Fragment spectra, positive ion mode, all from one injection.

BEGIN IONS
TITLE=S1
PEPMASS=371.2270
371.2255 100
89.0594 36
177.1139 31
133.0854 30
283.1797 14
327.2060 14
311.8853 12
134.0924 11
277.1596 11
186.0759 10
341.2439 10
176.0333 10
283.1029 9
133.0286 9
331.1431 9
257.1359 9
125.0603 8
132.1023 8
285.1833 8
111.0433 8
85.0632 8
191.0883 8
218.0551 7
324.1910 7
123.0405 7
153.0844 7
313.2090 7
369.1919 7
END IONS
Fragments with one fitting formula: 132.1023 C6H14NO2+, 125.0603 C7H9O2+, 89.0594 C4H9O2+. Often a marker: 89.0594 (polyethylene glycol unit); isomers are possible. Formula: undetermined. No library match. Retention time: 137 s.

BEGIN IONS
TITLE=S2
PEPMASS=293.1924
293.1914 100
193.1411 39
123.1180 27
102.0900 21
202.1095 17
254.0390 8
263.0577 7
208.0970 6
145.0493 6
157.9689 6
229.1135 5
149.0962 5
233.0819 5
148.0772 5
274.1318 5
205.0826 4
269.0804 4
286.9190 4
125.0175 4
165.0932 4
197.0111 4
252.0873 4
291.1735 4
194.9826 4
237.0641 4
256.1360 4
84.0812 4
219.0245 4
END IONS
Fragments with one fitting formula: 149.0962 C10H13O+, 84.0812 C5H10N+. Formula: undetermined. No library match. Retention time: 128 s.

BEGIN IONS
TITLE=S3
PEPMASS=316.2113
149.0604 100 C9H9O2+
316.2128 23 C16H30NO5+ precursor
102.0923 17 C5H12NO+
105.0338 10 C7H5O+
150.0623 9
123.1176 4
END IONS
C16H30NO5+; most likely C16H29NO5 as [M+H]+. No structure assigned. A better scan would help confirm this. Retention time: 117 s.
Possible structures for C16H29NO5 [M+H]+ (probability): COC(=O)CCC(=O)OCCN1C(C)(C)CC(O)CC1(C)C, p=0.15; COC(=O)CCC(=O)OC1CC(C)(C)N(CCO)C(C)(C)C1 (in silico), p=0.04; not listed, p=0.81

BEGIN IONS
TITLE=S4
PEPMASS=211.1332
149.0589 100 C9H9O2+ (C3H10O lost)
99.0431 45
105.0352 40
170.1315 11
187.0764 9
161.0299 9
95.0508 8
89.0583 8
169.0990 8
167.0464 8
193.0462 8
193.0831 8
147.0729 7
169.1207 7
152.1197 7
109.0629 7
165.0922 6 C10H13O2+ (C2H6O lost)
195.1028 6 C11H15O3+ (CH4 lost)
187.0100 5
182.9738 5
145.0340 5
153.0951 4
151.0322 4
END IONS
C12H19O3+; most likely C12H18O3 as [M+H]+. No structure assigned. A better scan would help confirm this. Retention time: 130 s.

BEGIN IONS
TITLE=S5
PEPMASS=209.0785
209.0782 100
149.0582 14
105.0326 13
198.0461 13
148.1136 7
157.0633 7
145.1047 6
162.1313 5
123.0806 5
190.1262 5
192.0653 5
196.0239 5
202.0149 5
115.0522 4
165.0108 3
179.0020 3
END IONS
Tentative composition C9H14NaO4+. Retention time: 133 s.

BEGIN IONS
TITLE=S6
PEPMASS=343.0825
163.0752 100 C10H11O2+
105.0338 26 C7H5O+
164.0807 22
181.0464 10
137.0239 9 C7H5O3+
182.0618 8
209.0490 6
325.0530 6
153.0909 5
325.0893 5
163.0424 5
255.0674 5
237.0512 5
324.2567 5
198.1763 4
283.0500 4
249.0983 4
155.0372 4
258.0101 4
160.0136 4
140.0741 4
264.0270 3
284.0595 3
341.1206 3
227.1367 3
196.9307 3
315.1375 3
246.0467 3
END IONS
Tentative composition C18H15O7+. A better scan would help confirm this. Retention time: 118 s.

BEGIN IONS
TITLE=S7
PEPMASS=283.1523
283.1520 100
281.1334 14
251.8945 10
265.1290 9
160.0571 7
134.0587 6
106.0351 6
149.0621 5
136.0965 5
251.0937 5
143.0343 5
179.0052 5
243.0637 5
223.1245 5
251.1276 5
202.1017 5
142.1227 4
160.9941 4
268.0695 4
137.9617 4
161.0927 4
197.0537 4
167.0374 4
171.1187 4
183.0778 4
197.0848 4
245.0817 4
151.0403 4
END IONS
Fragments with one fitting formula: 161.0927 C6H13N2O3+, 142.1227 C8H16NO+, 136.0965 C5H14NO3+. Formula: undetermined. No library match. Retention time: 139 s.

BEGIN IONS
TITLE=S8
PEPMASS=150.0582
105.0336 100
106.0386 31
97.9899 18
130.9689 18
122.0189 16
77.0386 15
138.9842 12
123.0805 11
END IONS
Tentative composition C5H12NO2S+. A better scan would help confirm this. Retention time: 110 s.

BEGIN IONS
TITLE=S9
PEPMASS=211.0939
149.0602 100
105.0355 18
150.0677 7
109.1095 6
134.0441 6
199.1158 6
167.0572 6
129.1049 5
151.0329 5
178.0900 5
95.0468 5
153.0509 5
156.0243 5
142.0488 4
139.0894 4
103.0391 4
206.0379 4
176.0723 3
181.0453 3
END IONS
Tentative composition C9H16NaO4+. A better scan would help confirm this. Retention time: 111 s.

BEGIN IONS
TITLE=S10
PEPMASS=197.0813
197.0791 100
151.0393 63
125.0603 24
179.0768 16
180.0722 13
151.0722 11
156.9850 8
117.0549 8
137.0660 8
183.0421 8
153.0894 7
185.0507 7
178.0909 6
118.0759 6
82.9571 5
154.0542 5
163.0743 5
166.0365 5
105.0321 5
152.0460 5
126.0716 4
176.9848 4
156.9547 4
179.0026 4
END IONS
Precursor loses C2H6O to 151.0393. Fragments with one fitting formula: 152.0460 C6H6N3O2+, 125.0603 C7H9O2+, 117.0549 C5H9O3+. Formula candidates: C10H13O4+, score 0.37. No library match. Retention time: 120 s.

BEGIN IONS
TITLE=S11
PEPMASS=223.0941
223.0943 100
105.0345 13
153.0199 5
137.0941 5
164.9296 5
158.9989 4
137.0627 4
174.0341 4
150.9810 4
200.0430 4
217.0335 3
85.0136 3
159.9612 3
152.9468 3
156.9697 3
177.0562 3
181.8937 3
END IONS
Tentative composition C10H16NaO4+. A better scan would help confirm this. Retention time: 93 s.

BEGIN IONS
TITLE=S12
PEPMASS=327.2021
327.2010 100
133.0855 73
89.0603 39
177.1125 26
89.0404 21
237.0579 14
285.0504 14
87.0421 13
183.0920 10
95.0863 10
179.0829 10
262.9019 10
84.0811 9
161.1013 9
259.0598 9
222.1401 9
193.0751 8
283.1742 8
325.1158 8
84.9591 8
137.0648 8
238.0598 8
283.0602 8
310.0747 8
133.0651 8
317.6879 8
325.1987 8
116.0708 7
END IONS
Fragments with one fitting formula: 116.0708 C5H10NO2+, 89.0603 C4H9O2+, 84.0811 C5H10N+. Often a marker: 89.0603 (polyethylene glycol unit); isomers are possible. Formula: undetermined. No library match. Retention time: 128 s.

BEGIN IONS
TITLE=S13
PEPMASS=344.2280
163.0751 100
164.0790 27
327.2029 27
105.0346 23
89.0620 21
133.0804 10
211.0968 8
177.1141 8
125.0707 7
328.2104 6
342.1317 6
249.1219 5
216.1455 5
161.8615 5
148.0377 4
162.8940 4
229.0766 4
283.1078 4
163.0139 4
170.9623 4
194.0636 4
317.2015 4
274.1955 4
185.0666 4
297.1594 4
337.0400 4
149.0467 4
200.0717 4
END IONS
[M+NH4]+ of C14H30O8; best candidate, uncertain: heptaethylene glycol, OCCOCCOCCOCCOCCOCCOCCO. Retention time: 129 s.

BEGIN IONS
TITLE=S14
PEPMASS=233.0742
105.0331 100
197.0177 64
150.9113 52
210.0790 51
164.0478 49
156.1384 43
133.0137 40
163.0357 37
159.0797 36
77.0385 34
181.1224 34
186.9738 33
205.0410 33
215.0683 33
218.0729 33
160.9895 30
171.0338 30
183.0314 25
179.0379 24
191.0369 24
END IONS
Fragments with one fitting formula: 77.0385 C6H5+. Formula: undetermined. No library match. Retention time: 119 s.

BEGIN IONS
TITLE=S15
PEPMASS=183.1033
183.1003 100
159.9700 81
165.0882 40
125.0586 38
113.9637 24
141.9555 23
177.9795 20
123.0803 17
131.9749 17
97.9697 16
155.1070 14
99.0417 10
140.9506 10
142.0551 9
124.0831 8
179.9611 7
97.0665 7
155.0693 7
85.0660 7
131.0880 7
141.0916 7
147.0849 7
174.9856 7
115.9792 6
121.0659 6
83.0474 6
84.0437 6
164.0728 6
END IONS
Likely inorganic or metal-containing ion. A better scan would help confirm this. Retention time: 91 s.

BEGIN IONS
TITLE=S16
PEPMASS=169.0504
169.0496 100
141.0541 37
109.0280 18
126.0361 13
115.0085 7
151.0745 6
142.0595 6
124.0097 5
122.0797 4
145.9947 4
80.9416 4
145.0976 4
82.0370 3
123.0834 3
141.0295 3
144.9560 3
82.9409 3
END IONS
Formula: undetermined. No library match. Retention time: 107 s.

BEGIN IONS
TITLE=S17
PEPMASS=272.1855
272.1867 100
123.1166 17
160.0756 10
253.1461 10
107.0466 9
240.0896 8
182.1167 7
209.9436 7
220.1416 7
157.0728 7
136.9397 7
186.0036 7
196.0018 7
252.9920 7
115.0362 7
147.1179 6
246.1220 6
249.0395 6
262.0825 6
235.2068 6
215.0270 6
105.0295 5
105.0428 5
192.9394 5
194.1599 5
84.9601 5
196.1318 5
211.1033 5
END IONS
Tentative composition C14H26NO4+. Retention time: 126 s.

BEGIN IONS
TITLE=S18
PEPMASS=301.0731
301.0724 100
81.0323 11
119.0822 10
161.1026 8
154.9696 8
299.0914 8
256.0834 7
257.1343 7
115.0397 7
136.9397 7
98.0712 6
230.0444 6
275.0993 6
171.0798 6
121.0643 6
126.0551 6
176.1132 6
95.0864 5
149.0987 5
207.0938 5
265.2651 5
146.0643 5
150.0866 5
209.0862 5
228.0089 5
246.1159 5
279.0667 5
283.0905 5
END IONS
Tentative composition C16H14ClN2O2+. A better scan would help confirm this. Retention time: 134 s.

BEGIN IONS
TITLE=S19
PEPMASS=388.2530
371.2277 100 C16H35O9+ (NH3 lost)
133.0865 64 C6H13O3+ (piece *CCOCCOCCO)
388.2541 35 C16H38NO9+ precursor
89.0601 34 C4H9O2+ (piece *CCOCCO)
177.1105 19
372.2269 16
221.1413 9
369.1428 8
371.1685 7
283.1690 7
125.0575 6
120.0819 6
207.1396 6
149.0289 6
198.0902 6
199.1191 6
275.1008 6
165.1224 6
182.0570 6
204.0951 6
320.9866 5
366.0757 5
371.1236 5
116.0729 5
184.9023 5
327.1945 5
232.0960 5
339.0394 5
END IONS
Likely Octaethylene glycol, OCCOCCOCCOCCOCCOCCOCCOCCO (C16H34O9, [M+NH4]+). A better scan would help confirm this. Retention time: 138 s.
Possible structures for C16H34O9 [M+NH4]+ (probability): Octaethylene glycol, OCCOCCOCCOCCOCCOCCOCCOCCO, p=0.78; not listed, p=0.22

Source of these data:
Species: Homo sapiens
Mass spectrometer: maXis
Preparation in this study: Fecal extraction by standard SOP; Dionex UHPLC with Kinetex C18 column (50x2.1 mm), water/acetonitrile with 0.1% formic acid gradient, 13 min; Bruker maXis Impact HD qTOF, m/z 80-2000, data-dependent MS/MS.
Material: feces
Dataset: Danone fermentation study
